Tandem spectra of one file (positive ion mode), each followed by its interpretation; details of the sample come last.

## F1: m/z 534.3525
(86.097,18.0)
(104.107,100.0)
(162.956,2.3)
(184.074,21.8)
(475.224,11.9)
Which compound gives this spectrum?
Fragments: 184.074 C5H15NO4P+, 104.107 C5H14NO+, 86.097 C5H12N+. Ion C27H53NO7P+, likely [M+H]+ of C27H52NO7P; structure open. Class: Glycerophospholipids. Estimated probability 0.95. The spectrum may be mixed. RT 183 s. Collision energy 27.5.

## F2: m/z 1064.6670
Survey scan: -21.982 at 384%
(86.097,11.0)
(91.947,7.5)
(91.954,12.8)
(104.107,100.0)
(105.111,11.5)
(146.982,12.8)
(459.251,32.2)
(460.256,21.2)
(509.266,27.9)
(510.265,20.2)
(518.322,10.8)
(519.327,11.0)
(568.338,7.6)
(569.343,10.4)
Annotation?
Small ions: 104.107 C5H14NO+, 86.097 C5H12N+. Often a marker: 104.107 (choline); isomers are possible. No confident formula. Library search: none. RT 185 s. Collision energy 27.5.

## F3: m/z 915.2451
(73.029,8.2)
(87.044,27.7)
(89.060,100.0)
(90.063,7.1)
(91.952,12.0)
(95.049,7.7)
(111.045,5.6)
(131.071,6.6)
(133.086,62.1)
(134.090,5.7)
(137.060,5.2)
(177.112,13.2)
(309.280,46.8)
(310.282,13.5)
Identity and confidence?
Small ions: 89.060 C4H9O2+, 87.044 C4H7O2+, 73.029 C3H5O2+. Often a marker: 89.060 (polyethylene glycol unit); isomers are possible. No confident formula. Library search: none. RT 190 s. Collision energy 27.5.

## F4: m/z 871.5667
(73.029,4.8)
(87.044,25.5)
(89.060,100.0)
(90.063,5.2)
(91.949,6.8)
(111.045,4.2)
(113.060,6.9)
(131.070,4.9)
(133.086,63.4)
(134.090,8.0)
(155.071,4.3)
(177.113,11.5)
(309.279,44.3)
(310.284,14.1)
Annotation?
Small ions: 89.060 C4H9O2+, 87.044 C4H7O2+. Often a marker: 89.060 (polyethylene glycol unit); isomers are possible. No confident formula. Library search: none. The spectrum may be mixed. RT 198 s. Collision energy 27.5.

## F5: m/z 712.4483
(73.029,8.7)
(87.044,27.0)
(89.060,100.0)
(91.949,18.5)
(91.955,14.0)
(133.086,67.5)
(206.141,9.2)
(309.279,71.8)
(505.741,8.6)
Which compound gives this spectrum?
Small ions: 89.060 C4H9O2+, 87.044 C4H7O2+, 73.029 C3H5O2+. Often a marker: 89.060 (polyethylene glycol unit); isomers are possible. No confident formula. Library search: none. RT 199 s. Collision energy 27.5.

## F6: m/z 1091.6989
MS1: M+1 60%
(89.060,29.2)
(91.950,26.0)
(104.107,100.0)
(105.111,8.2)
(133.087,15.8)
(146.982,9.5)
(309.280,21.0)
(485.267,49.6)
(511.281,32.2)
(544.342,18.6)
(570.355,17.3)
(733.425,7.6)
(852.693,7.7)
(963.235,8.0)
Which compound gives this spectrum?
Tentatively the lipid LPC 20:3 (C28H52NO7P, [2M+H]+). Another ion of the same compound would help confirm this. Estimated probability 0.64. RT 203 s. Collision energy 27.5.

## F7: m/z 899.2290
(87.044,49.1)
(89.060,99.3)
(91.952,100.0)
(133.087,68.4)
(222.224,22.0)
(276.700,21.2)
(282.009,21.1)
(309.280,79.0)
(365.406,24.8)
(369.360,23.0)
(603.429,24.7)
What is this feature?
Small ions: 89.060 C4H9O2+, 87.044 C4H7O2+. Often a marker: 89.060 (polyethylene glycol unit); isomers are possible. No confident formula. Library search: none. RT 204 s. Collision energy 27.5.

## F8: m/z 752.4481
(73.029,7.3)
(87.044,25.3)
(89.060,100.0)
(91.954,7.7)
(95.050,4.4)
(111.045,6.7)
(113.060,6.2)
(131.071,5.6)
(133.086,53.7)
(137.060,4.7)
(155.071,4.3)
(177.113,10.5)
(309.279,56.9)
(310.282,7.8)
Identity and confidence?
Small ions: 89.060 C4H9O2+, 87.044 C4H7O2+, 73.029 C3H5O2+. Often a marker: 89.060 (polyethylene glycol unit); isomers are possible. Formula candidates: C40H67NO10P+ (score 0.36, explains 89%). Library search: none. The spectrum may be mixed. RT 217 s. Collision energy 27.5.

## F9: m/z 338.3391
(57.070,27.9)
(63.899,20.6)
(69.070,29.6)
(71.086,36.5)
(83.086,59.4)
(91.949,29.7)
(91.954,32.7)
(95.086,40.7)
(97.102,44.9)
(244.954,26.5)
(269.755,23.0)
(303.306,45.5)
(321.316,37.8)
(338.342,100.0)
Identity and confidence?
Assigned ions: 303.306 C22H39+, 97.102 C7H13+, 83.086 C6H11+. Ion formula probably C22H44NO+. Estimated probability 0.80. RT 230 s. Collision energy 27.5.

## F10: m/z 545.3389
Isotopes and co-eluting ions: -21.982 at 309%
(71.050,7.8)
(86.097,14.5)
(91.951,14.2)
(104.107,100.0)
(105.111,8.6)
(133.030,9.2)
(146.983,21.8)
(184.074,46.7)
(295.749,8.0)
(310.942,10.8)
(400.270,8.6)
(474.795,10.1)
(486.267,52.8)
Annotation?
Neutral losses: C3H9N to 486.267. Small ions: 104.107 C5H14NO+, 86.097 C5H12N+. Often a marker: 104.107 (choline); isomers are possible. No confident formula. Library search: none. RT 236 s. Collision energy 27.5.

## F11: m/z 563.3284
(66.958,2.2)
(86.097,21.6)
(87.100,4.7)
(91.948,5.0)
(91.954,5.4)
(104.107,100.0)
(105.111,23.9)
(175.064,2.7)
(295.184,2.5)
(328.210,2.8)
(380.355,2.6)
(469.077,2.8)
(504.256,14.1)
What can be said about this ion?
Neutral losses: C3H9N to 504.256. Tentatively the lipid LPC 18:0 (C26H54NO7P, [M+K]+). The selected precursor is its M+1 isotope peak. Estimated probability 0.54. RT 240 s. Collision energy 27.5.

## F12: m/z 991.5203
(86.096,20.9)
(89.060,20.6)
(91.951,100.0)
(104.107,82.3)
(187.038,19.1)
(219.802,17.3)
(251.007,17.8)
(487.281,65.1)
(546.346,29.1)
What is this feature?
Small ions: 104.107 C5H14NO+, 89.060 C4H9O2+, 86.096 C5H12N+. Often a marker: 104.107 (choline), 89.060 (polyethylene glycol unit), 86.096 (leucine or isoleucine immonium); isomers are possible. No confident formula. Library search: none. RT 242 s. Collision energy 27.5.

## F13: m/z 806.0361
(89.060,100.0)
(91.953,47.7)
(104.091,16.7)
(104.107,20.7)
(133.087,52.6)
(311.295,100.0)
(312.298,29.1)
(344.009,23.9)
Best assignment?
Small ions: 104.107 C5H14NO+, 89.060 C4H9O2+. Often a marker: 104.107 (choline), 89.060 (polyethylene glycol unit); isomers are possible. No confident formula. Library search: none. RT 248 s. Collision energy 27.5.

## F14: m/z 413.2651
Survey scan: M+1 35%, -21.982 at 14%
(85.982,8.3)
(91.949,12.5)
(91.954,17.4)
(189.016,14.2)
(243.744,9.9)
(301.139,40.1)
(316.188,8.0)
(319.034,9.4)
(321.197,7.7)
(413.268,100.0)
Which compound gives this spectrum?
Ion formula probably C24H38NaO4+. RT 291 s. Collision energy 27.5.

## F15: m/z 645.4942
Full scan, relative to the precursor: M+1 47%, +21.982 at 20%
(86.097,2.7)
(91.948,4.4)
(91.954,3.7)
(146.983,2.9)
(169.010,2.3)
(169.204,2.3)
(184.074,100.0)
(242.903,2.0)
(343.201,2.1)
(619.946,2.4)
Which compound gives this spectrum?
Likely the lipid SM 30:2;O2 (C35H69N2O6P, [M+H]+). Estimated probability 0.73. RT 302 s. Collision energy 27.5.

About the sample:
MS platform: Thermo Q Exactive Orbitrap
Run type: pooled QC
This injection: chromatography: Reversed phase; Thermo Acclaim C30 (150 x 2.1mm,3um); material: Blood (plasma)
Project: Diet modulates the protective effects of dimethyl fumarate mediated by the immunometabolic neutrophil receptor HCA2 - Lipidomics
